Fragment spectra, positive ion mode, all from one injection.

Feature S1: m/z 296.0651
86.0964:167 = C5H12N+
104.1068:999 = C5H14NO+ choline
112.8955:51
236.9922:242 = C5H11KO6P+ (*CCOP(=O)([O-])OCC(O)CO)
296.0653:225 = C8H20KNO6P+ (precursor)
Call: Likely Glycero-3-phosphocholine, C[N+](C)(C)CCOP(=O)([O-])OCC(O)CO (C8H20NO6P, [M+K]+). Estimated probability 0.78. Observed at 0.3 min.
Structure candidates for C8H20NO6P [M+K]+, most likely first: Glycero-3-phosphocholine, C[N+](C)(C)CCOP(=O)([O-])OCC(O)CO 0.78 | none of these 0.22

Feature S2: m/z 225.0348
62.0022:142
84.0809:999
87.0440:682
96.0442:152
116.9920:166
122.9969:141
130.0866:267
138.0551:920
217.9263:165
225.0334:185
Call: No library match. No confident formula. Low-mass fragments fit 138.0551 C7H8NO2+. Observed at 0.3 min.

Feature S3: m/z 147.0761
60.0560:120
60.0812:312 = C3H10N+ loss of C2HNO3
72.0810:121 = C4H10N+ loss of CHNO3
84.0445:914 = C4H6NO+ loss of CH5NO2
84.0808:705
86.0602:302 = C4H8NO+ loss of CH3NO2
87.0441:999 = C4H7O2+ loss of CH4N2O
88.0474:101
91.0542:158
102.0549:165 = C4H8NO2+ loss of CH3NO
104.0705:125 = C4H10NO2+ loss of HNCO
119.0491:705
130.0498:405 = C5H8NO3+ loss of NH3
130.0862:173
Call: Likely Glutamine, NC(=O)CCC(N)C(=O)O (C5H10N2O3, [M+H]+). Estimated probability 0.78. Observed at 0.3 min.
Structure candidates for C5H10N2O3 [M+H]+, most likely first: Glutamine, NC(=O)CCC(N)C(=O)O 0.78 | none of these 0.22

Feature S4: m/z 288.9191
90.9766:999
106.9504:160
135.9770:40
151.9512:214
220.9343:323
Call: Likely inorganic or metal-containing ion. Estimated probability 0.80. Observed at 0.2 min.

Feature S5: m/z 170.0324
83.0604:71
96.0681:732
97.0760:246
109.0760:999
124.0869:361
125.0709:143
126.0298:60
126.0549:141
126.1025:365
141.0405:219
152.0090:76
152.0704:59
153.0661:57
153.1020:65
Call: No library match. No confident formula. Observed at 0.3 min.

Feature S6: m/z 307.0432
174.0386:999
175.0017:400 = C5H4KN4O+
175.0431:91
307.0435:362 = C10H12KN4O5+ (precursor)
Call: Tentatively Inosine, O=c1nc[nH]c2c1ncn2C1OC(CO)C(O)C1O (C10H12N4O5, [M+K]+). Estimated probability 0.68. Observed at 0.4 min.

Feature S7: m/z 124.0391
80.0496:120 = C5H6N+ loss of CO2
81.0449:9
81.0527:7
95.0491:14
95.0603:6
96.0443:66 = C5H6NO+ loss of CO
106.0286:7 = C6H4NO+ loss of H2O
110.0474:15
124.0392:999 = C6H6NO2+ (precursor)
Call: Likely nicotinic acid, O=C(O)c1cccnc1 (C6H5NO2, [M+H]+). Likely class: Pyridines and derivatives. Estimated probability 0.87. Observed at 0.3 min.
Structure candidates for C6H5NO2 [M+H]+, most likely first: nicotinic acid, O=C(O)c1cccnc1 0.87 | none of these 0.13

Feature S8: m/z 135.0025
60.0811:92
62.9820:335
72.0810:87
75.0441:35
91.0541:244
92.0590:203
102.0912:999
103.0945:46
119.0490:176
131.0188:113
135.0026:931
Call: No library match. No confident formula. Observed at 0.3 min.

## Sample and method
Sample origin: Homo sapiens
Instrument: Q Exactive
Sample: treatment: sleep restriction/sleep loss; time: visit 1; material: stool; extract: ethanol-water (9:1); method: C18 reverse phase, positive mode, Q Exactive
Study: ONR Primary - Stool
Accession: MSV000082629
